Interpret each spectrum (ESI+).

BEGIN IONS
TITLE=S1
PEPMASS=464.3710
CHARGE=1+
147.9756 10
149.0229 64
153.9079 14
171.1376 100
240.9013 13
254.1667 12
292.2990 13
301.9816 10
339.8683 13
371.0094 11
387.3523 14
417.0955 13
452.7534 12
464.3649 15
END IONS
Tentative composition C28H50NO4+. Estimated probability 0.89. Elutes at 41.3 min.
Annotated peaks: 292.2990 C20H38N+; 254.1667 C18H22O+•; 171.1376 C10H19O2+; 149.0229 C8H5O3+

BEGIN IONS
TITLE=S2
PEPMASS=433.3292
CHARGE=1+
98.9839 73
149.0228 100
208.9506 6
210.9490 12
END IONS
Tentative composition C27H45O4+. Estimated probability 0.58. Elutes at 41.9 min.
Annotated peaks: 149.0228 C8H5O3+
Candidates for C27H44O4 [M+H]+, with the chance of each: 2-O-decyl 1-O-nonyl benzene-1,2-dicarboxylate, CCCCCCCCCCOC(=O)c1ccccc1C(=O)OCCCCCCCCC (16%); not listed (84%)

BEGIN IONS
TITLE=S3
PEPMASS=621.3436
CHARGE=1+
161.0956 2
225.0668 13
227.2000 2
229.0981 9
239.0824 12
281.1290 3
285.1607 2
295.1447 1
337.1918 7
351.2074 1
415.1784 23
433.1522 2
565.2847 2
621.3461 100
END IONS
Formula candidates: C34H55O6P2+ (score 0.51, explains 91%). If right, neutral C34H54O6P2, [M+H]+. Assuming C34H55O6P2+: peaks explained: 565.2847 C30H47O6P2+, 415.1784 C20H33O5P2+, 351.2074 C20H32O3P+, 337.1918 C19H30O3P+, 295.1447 C16H24O3P+, 285.1607 C15H26O3P+, 281.1290 C15H22O3P+, 239.0824 C12H16O3P+, 229.0981 C11H18O3P+, 227.2000 C14H27O2+, 225.0668 C11H14O3P+, 161.0956 C11H13O+. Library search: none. Elutes at 42.0 min.

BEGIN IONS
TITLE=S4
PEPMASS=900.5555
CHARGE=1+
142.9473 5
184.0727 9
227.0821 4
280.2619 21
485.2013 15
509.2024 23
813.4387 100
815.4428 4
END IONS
Tentative composition C47H83NO13P+. Another ion of the same compound would help confirm this. Elutes at 42.1 min.

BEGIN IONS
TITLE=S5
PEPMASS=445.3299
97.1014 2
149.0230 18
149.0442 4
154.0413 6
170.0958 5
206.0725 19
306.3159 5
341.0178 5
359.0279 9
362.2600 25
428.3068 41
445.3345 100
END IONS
Small ions: 170.0958 C12H12N+, 149.0442 C5H9O5+. No formula scored well. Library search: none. Elutes at 41.2 min.

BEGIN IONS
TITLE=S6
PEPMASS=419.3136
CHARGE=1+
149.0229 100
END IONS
Likely formula C26H42O4 ([M+H]+, ion C26H43O4+). Likely class: Benzene and substituted derivatives. Estimated probability 0.76. Elutes at 41.9 min.
Annotated peaks: 149.0229 C8H5O3+
Candidates for C26H42O4 [M+H]+, with the chance of each: Diisononyl phthalate, CC(C)CCCCCCOC(=O)c1ccccc1C(=O)OCCCCCCC(C)C (30%); Octyl decyl phthalate, CCCCCCCCCCOC(=O)c1ccccc1C(=O)OCCCCCCCC (6%); 2-O-(5-methylhexyl) 1-O-undecyl benzene-1,2-dicarboxylate, CCCCCCCCCCCOC(=O)c1ccccc1C(=O)OCCCCC(C)C (5%); 1-O-dodecyl 2-O-(4-methylpentyl) benzene-1,2-dicarboxylate, CCCCCCCCCCCCOC(=O)c1ccccc1C(=O)OCCCC(C)C (5%); Dinonyl phthalate, CCCCCCCCCOC(=O)c1ccccc1C(=O)OCCCCCCCCC (4%); not listed (50%)

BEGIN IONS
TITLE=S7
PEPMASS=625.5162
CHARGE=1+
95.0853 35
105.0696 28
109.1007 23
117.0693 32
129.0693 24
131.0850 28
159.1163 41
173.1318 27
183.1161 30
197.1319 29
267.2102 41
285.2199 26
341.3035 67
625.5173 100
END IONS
Likely formula C41H70O5 ([M+H-H2O]+, ion C41H69O4+). Likely class: Glycerolipids. Estimated probability 0.84. Elutes at 41.0 min.
Annotated peaks: 625.5173 C41H69O4+ precursor; 341.3035 C21H41O3+; 285.2199 C20H29O+; 267.2102 C20H27+; 197.1319 C15H17+; 183.1161 C14H15+; 173.1318 C13H17+; 159.1163 C12H15+; 131.0850 C10H11+; 129.0693 C10H9+; 117.0693 C9H9+; 109.1007 C8H13+; 105.0696 C8H9+; 95.0853 C7H11+

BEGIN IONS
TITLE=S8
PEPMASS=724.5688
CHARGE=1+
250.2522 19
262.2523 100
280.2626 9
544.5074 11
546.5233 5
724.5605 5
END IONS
Tentatively the lipid HexCer 36:3;O2 (C42H77NO8, [M+H]+). Estimated probability 0.64. Elutes at 41.1 min.
Annotated peaks: 546.5233 C36H68NO2+; 544.5074 C36H66NO2+; 280.2626 C18H34NO+; 262.2523 C18H32N+; 250.2522 C17H32N+

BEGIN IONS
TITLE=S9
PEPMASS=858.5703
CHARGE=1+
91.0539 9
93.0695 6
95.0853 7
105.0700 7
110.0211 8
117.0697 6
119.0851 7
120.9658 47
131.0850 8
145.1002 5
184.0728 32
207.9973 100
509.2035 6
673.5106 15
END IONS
Small ions: 145.1002 C11H13+, 131.0850 C10H11+, 119.0851 C9H11+, 117.0697 C9H9+, 105.0700 C8H9+, 95.0853 C7H11+, 93.0695 C7H9+, 91.0539 C7H7+. No formula scored well. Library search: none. Elutes at 40.5 min.

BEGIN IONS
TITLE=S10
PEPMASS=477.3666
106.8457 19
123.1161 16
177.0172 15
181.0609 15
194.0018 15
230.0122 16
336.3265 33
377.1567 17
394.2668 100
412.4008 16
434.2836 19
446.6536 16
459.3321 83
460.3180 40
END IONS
Tentative composition C28H49N2O4+. Another ion of the same compound would help confirm this. Elutes at 40.7 min.

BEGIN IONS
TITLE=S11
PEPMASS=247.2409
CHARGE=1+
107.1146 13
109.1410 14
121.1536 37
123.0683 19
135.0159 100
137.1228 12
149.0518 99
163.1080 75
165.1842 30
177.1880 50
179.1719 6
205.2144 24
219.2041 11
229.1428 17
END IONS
The ion is C18H31+. This scan alone may not settle the call. Much of the strong signal is not assigned to this ion. Elutes at 40.2 min.

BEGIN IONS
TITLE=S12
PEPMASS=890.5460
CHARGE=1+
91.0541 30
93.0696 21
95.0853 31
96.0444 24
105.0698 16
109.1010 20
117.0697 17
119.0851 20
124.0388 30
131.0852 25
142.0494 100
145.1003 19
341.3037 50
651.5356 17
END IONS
Small ions: 145.1003 C11H13+, 142.0494 C6H8NO3+, 131.0852 C10H11+, 119.0851 C9H11+, 117.0697 C9H9+, 109.1010 C8H13+, 105.0698 C8H9+, 96.0444 C5H6NO+, 95.0853 C7H11+, 93.0696 C7H9+, 91.0541 C7H7+. Commonly read as 91.0541 (benzyl or tropylium), though other structures fit. No formula scored well. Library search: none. Elutes at 41.9 min.

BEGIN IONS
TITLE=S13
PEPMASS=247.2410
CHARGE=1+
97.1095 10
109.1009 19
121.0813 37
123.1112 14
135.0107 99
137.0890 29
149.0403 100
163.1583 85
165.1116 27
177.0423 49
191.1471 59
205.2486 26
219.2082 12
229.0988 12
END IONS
The ion is C18H31+. This scan alone may not settle the call. Much of the strong signal is not assigned to this ion. Elutes at 41.2 min.

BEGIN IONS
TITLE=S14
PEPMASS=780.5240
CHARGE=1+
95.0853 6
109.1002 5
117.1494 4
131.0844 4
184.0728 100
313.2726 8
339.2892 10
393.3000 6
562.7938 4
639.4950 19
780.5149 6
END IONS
Small ions: 109.1002 C8H13+, 95.0853 C7H11+. No formula scored well. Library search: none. Elutes at 41.3 min.

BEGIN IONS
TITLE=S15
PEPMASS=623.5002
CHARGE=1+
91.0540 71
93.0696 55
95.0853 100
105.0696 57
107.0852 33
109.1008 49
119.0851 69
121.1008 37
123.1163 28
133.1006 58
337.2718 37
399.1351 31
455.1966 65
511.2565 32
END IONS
Likely formula C41H68O5 ([M+H-H2O]+, ion C41H67O4+). Estimated probability 0.89. Elutes at 41.3 min.
Annotated peaks: 337.2718 C21H37O3+; 133.1006 C10H13+; 123.1163 C9H15+; 121.1008 C9H13+; 119.0851 C9H11+; 109.1008 C8H13+; 107.0852 C8H11+; 105.0696 C8H9+; 95.0853 C7H11+; 93.0696 C7H9+; 91.0540 C7H7+

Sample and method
Source: Mus musculus
Instrument: LTQ Orbitrap Velos
Extract: MPLEx chloroform/methanol, lipid phase
Method: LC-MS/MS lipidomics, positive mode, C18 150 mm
Time: 2 days
Strain: C57BL/6J
Material: brain cortex
Treatment: mock (PBS)
Dataset: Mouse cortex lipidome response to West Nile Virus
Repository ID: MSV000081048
